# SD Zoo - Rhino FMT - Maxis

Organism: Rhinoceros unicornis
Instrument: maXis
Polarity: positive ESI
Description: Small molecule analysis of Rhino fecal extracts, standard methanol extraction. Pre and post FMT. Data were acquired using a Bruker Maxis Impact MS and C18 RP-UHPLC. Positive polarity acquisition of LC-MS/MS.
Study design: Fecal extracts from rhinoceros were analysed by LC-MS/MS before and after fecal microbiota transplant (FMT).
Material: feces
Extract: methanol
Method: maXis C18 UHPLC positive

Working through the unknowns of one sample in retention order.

add_spectrum(spectrum_id=1, precursor_mz=148.0606, rt_s=15, mz_values=[68.9862,72.0466,84.0452,84.0820,85.0467,85.0844,86.0615,98.9747,102.0554,105.0023,110.9747,120.9534,124.0192,128.0206,138.9629], intensity_values=[3.6,3.5,100.0,39.7,4.8,3.4,3.5,5.4,4.4,6.5,3.8,9.9,3.6,4.9,17.2], annotation=["","","C4H6NO+ loss of CH2O2 + H2O","","","","","","C4H8NO2+ loss of CH2O2","","","","","",""])
Result: Likely formula C5H9NO4 ([M+H]+, ion C5H10NO4+). This scan alone may not settle the call. (p = 0.82).
Candidates for C5H9NO4 [M+H]+, with the chance of each: glutamic acid, NC(CCC(=O)O)C(=O)O 44% | 4-Hydroxyglutamate semialdehyde, NC(CC(O)C=O)C(=O)O 9% | not listed 47%

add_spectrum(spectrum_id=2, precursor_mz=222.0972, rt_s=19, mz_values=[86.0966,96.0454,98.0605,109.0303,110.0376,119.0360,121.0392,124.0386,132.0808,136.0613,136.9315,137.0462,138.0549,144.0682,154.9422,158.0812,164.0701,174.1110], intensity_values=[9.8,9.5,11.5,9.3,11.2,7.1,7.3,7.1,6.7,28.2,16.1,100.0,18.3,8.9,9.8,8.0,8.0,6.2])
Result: Tentative composition C8H16NO6+.

add_spectrum(spectrum_id=3, precursor_mz=246.1342, rt_s=25, mz_values=[84.0485,84.0804,87.0323,97.0298,100.0767,101.0620,126.0949,128.0730,128.1076,131.0570,140.0401,140.0730,152.1054,158.1175,170.1169,182.1170,200.1281,244.1308], intensity_values=[8.5,10.7,32.8,14.1,11.6,14.5,8.9,48.7,14.8,21.7,8.6,13.0,9.2,9.3,10.6,28.7,100.0,9.2], annotation=["","C5H10N+","","C5H5O2+","C5H10NO+","","","","C7H14NO+","","","","","C8H16NO2+ loss of C3H4O3","C9H16NO2+ loss of C2H4O3","C10H16NO2+ loss of CH2O2 + H2O","C10H18NO3+ loss of CH2O2",""])
Result: Likely formula C11H19NO5 ([M+H]+, ion C11H20NO5+). Class: Carboxylic acids and derivatives. (p = 0.76)

add_spectrum(spectrum_id=4, precursor_mz=298.1286, rt_s=39, mz_values=[87.0326,91.0537,103.0559,105.0711,120.0814,130.0654,131.0565,132.0815,135.0308,136.0625,144.0807,152.0573,156.0820,162.0932,216.1016,234.1124,235.1191,262.1065], intensity_values=[16.2,13.3,32.3,10.4,61.9,21.9,27.4,37.3,23.4,35.1,22.9,87.4,21.9,11.7,34.1,100.0,22.3,29.3], annotation=["","C7H7+","","C8H9+","C8H10N+","C9H8N+","","C9H10N+","","","C10H10N+","","C11H10N+","","C13H14NO2+ loss of CH6O4","C13H16NO3+ loss of CH2O2 + H2O","","C14H16NO4+ loss of 2 H2O"])
Result: Likely formula C14H19NO6 ([M+H]+, ion C14H20NO6+). Class: Carboxylic acids and derivatives. This scan alone may not settle the call. (p = 0.89).
Candidates for C14H19NO6 [M+H]+, with the chance of each: O=C(O)C(Cc1ccccc1)NCC1(O)OCC(O)C1O 23% | O=CC(NC(Cc1ccccc1)C(=O)O)C(O)C(O)CO (in silico) 4% | not listed 73%

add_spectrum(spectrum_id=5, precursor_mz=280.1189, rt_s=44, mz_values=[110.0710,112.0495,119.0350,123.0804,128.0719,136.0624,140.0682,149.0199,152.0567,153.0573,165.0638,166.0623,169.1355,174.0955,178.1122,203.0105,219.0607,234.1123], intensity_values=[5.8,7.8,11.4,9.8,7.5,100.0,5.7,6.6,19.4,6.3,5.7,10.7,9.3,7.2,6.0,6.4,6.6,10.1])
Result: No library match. No formula scored well. Small ions: 128.0719 C6H10NO2+, 110.0710 C5H8N3+.

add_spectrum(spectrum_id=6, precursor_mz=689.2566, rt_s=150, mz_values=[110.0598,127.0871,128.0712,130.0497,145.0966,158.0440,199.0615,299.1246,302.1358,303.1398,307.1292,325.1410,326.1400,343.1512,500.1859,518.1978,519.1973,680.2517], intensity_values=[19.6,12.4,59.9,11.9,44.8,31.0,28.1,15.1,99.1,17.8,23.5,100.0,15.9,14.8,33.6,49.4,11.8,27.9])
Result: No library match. No formula scored well. Small ions: 145.0966 C6H13N2O2+, 130.0497 C5H8NO3+.

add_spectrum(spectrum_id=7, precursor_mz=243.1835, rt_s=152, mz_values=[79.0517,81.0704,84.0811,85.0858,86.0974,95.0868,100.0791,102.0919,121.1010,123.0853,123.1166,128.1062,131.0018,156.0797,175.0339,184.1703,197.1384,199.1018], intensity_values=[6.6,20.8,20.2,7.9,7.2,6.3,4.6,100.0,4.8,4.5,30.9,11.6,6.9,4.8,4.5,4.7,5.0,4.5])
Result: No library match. No formula scored well. Small ions: 123.1166 C9H15+, 95.0868 C7H11+, 86.0974 C5H12N+, 84.0811 C5H10N+, 81.0704 C6H9+. Often a marker: 84.0811 (lysine or pipecolate immonium); isomers are possible.

add_spectrum(spectrum_id=8, precursor_mz=577.2614, rt_s=159, mz_values=[130.0901,257.1025,296.0653,355.0376,445.2195,446.2257,577.2622], intensity_values=[2.5,2.7,3.4,3.4,20.5,4.5,100.0], annotation=["","C12H17O6+","","","C23H34NaO7+","","precursor"])
Result: Tentative composition C28H42NaO11+. (p = 0.51)

add_spectrum(spectrum_id=9, precursor_mz=248.2223, rt_s=165, mz_values=[70.0650,88.0762,91.0566,106.0864,107.0928,116.0621,147.1170,157.0813,183.0676,211.0910,233.0901], intensity_values=[10.6,37.6,8.0,100.0,9.2,5.9,5.5,5.8,5.9,5.8,6.7], annotation=["C4H8N+","C4H10NO+","","C4H12NO2+","","","","","","",""])
Result: Likely formula C13H29NO3 ([M+H]+, ion C13H30NO3+). Class: Organonitrogen compounds. (p = 0.80)

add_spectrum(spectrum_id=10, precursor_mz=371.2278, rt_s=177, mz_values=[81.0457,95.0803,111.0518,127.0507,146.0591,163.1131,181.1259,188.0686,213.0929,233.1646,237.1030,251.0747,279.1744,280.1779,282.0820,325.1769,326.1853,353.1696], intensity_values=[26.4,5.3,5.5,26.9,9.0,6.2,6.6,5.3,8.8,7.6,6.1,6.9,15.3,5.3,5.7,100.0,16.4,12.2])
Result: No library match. No formula scored well. Small ions: 163.1131 C11H15O+, 81.0457 C4H5N2+.

add_spectrum(spectrum_id=11, precursor_mz=302.1964, rt_s=180, mz_values=[83.0498,84.0820,93.0699,100.0756,101.0603,112.0764,140.0713,149.0981,156.1038,166.1237,168.1025,184.1126,184.1336,238.1806,266.1744,267.1792,284.1908,302.1978], intensity_values=[9.7,27.6,9.4,36.7,23.3,100.0,54.8,26.8,10.3,27.5,14.0,8.7,43.2,37.0,60.1,8.2,7.6,79.9], annotation=["C5H7O+","C5H10N+","C7H9+","C5H10NO+","C5H9O2+","C6H10NO+","C7H10NO2+","","","C10H16NO+","C9H14NO2+","C13H14N+","C10H18NO2+","C14H24NO2+ loss of CH2O2 + H2O","C15H24NO3+ loss of 2 H2O","","","precursor"])
Result: Likely formula C15H27NO5 ([M+H]+, ion C15H28NO5+). (p = 0.88)

add_spectrum(spectrum_id=12, precursor_mz=416.2300, rt_s=183, mz_values=[81.0710,86.0969,89.0605,102.0913,123.1180,133.0856,145.0499,159.0660,162.0732,195.0414,202.1079,203.1131,216.1243,217.1100,228.1259,261.0970,400.2325,416.2243], intensity_values=[4.4,5.9,14.1,4.8,10.3,10.7,28.1,13.9,5.5,3.6,100.0,8.5,51.4,4.4,4.9,4.0,4.0,18.8], annotation=["C6H9+","C5H12N+","C4H9O2+","C5H12NO+","C9H15+","C6H13O3+","C6H9O4+","C7H11O4+","","","C9H16NO4+","","C10H18NO4+","","","C11H17O7+","","precursor"])
Result: Likely formula C20H33NO8 ([M+H]+, ion C20H34NO8+). This scan alone may not settle the call. (p = 0.84)

add_spectrum(spectrum_id=13, precursor_mz=307.1297, rt_s=188, mz_values=[149.0612,174.0885,178.0880,187.0835,188.0766,202.0883,205.0981,206.0829,216.0983,230.0856,247.1059,257.1131,265.1182,266.1203,271.1070,272.0960,289.1201,307.1291], intensity_values=[12.1,9.5,33.9,9.2,9.5,11.9,10.4,10.6,10.8,9.3,25.2,12.5,25.5,9.3,15.9,9.7,64.9,100.0], annotation=["C9H9O2+","","C10H12NO2+","","","","C11H13N2O2+","C11H12NO3+","","","","C11H17N2O5+ loss of C4H2","C13H17N2O4+ loss of C2H2O","","C15H15N2O3+ loss of 2 H2O","","C15H17N2O4+ loss of H2O","precursor"])
Result: Likely formula C15H18N2O5 ([M+H]+, ion C15H19N2O5+). (p = 0.81)

add_spectrum(spectrum_id=14, precursor_mz=401.2078, rt_s=190, mz_values=[72.0816,107.0493,207.0807,221.0965,225.0938,249.0895,267.1028,268.1052,294.1139,295.0984,338.1745,339.1790,355.2014,365.1870,366.1723,383.1996,384.1829,401.2074], intensity_values=[12.5,11.2,7.4,10.1,13.8,20.8,100.0,20.4,8.1,40.9,60.3,18.9,26.1,8.2,15.6,17.0,21.3,35.9], annotation=["C4H10N+","C7H7O+","C15H11O+","C16H13O+","","","C17H15O3+","","","","C21H24NO3+ loss of CH5NO2","","C21H27N2O3+ loss of CH2O2","C22H25N2O3+ loss of 2 H2O","C22H24NO4+ loss of H2O + NH3","C22H27N2O4+ loss of H2O","C22H26NO5+ loss of NH3","precursor"])
Result: Tentative composition C22H29N2O5+. (p = 0.59)

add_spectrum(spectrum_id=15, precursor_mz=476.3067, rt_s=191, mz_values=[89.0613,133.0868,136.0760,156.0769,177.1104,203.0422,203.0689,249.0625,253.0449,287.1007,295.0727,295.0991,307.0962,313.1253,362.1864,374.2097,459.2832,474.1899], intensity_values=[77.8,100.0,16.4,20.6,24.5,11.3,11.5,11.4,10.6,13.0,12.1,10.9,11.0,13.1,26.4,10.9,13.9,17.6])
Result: [M+NH4]+ of C20H42O11, probably decaethylene glycol, OCCOCCOCCOCCOCCOCCOCCOCCOCCOCCO.

add_spectrum(spectrum_id=16, precursor_mz=307.1657, rt_s=210, mz_values=[93.0710,107.0489,124.0767,126.0894,136.0754,137.0794,138.0921,139.0950,145.0669,152.0713,164.0710,165.0722,182.0776,219.0822,247.0767,249.1102,265.0881,290.2073], intensity_values=[3.1,3.9,4.1,2.9,46.5,4.3,54.9,6.0,3.2,6.4,100.0,6.2,2.9,10.3,32.3,3.0,3.6,3.0], annotation=["","","C7H10NO+","","C8H10NO+","","C8H12NO+","","","C8H10NO2+","C9H10NO2+","","","","","","",""])
Result: Ion formula C16H23N2O4+; adduct and structure open. This scan alone may not settle the call. (p = 0.97)

add_spectrum(spectrum_id=17, precursor_mz=652.4120, rt_s=213, mz_values=[89.0590,107.0500,133.0867,136.0754,177.1115,265.0883,271.0974,281.0812,299.0919,300.0923,301.1141,309.1338,319.1301,334.1298,339.0831,340.0907,466.2090,635.3881], intensity_values=[15.8,6.8,41.1,8.0,22.2,5.4,12.0,9.0,30.3,11.6,10.1,5.6,19.4,9.4,100.0,12.8,7.4,8.9], annotation=["C4H9O2+","C7H7O+","C6H13O3+","","C8H17O4+","C17H13O3+","C16H15O4+","C17H13O4+","C17H15O5+","","C10H21O10+","C16H21O6+","","C17H20NO6+","","C11H18NO11+","","C28H59O15+ loss of NH3"])
Result: Tentative composition C28H62NO15+. (p = 0.75)

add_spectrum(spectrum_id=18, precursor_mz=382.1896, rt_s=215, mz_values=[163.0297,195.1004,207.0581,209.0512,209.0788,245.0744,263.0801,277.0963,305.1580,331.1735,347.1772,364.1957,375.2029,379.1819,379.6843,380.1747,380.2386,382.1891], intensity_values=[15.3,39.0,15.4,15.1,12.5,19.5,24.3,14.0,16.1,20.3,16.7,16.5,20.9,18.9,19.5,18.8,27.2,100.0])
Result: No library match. No formula scored well.

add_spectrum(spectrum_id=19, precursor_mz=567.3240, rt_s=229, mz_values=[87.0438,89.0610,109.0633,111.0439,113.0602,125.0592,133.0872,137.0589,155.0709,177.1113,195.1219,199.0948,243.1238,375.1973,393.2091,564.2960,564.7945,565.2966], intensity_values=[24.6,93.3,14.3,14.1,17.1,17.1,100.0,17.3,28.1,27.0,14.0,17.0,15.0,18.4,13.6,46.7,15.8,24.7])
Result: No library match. No formula scored well. Small ions: 133.0872 C6H13O3+, 89.0610 C4H9O2+, 87.0438 C4H7O2+. Often a marker: 133.0872 (polyethylene glycol unit), 89.0610 (polyethylene glycol unit); isomers are possible.

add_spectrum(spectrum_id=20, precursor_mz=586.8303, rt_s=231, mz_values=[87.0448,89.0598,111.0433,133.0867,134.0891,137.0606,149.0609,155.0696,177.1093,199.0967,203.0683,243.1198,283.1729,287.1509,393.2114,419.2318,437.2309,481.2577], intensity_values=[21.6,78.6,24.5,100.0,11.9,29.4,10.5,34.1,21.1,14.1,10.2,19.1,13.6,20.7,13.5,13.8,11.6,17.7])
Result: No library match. No formula scored well. Small ions: 133.0867 C6H13O3+, 89.0598 C4H9O2+, 87.0448 C4H7O2+. Often a marker: 133.0867 (polyethylene glycol unit), 89.0598 (polyethylene glycol unit); isomers are possible.

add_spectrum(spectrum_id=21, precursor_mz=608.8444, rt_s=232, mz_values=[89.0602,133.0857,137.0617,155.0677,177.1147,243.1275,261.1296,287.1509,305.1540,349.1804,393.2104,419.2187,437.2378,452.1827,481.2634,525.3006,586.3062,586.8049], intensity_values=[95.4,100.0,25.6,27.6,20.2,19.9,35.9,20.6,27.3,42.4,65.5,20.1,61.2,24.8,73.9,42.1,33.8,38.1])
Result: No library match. No formula scored well. Small ions: 89.0602 C4H9O2+. Often a marker: 89.0602 (polyethylene glycol unit); isomers are possible.

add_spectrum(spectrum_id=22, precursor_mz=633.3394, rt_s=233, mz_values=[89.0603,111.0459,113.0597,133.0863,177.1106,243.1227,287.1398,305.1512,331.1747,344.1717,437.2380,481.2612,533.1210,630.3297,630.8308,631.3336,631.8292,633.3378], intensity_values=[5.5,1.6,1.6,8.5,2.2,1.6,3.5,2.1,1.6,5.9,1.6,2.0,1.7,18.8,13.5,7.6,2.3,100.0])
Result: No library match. No formula scored well. Small ions: 89.0603 C4H9O2+. Often a marker: 89.0603 (polyethylene glycol unit); isomers are possible.

add_spectrum(spectrum_id=23, precursor_mz=643.1357, rt_s=236, mz_values=[89.0602,133.0860,177.1115,217.1036,261.1302,269.0727,305.1519,311.0794,333.0630,334.0653,335.0607,349.1831,383.1746,393.2083,437.2369,481.2632,482.2762,525.2850], intensity_values=[9.0,14.5,3.7,3.2,5.4,4.3,4.9,6.3,100.0,16.6,6.3,5.7,4.8,10.6,8.9,7.7,3.4,4.5], annotation=["C4H9O2+","C6H13O3+","","","","","","","","","","","","","","","",""])
Result: Tentative composition C24H28N8NaO8S2+. This scan alone may not settle the call. (p = 0.78)

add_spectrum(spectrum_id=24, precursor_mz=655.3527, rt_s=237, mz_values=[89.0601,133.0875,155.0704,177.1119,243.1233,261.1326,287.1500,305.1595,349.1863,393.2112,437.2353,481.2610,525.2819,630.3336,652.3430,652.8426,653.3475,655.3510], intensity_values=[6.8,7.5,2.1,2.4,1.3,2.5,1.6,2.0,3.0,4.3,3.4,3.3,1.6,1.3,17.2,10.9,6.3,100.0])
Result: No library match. No formula scored well. Small ions: 89.0601 C4H9O2+. Often a marker: 89.0601 (polyethylene glycol unit); isomers are possible.

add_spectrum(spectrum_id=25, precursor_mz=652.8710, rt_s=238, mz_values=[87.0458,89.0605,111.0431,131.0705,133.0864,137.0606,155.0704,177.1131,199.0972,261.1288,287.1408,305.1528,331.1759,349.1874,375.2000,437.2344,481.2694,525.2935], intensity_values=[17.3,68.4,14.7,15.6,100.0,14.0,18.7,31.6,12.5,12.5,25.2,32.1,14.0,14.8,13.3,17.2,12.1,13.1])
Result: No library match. No formula scored well. Small ions: 89.0605 C4H9O2+. Often a marker: 89.0605 (polyethylene glycol unit); isomers are possible.
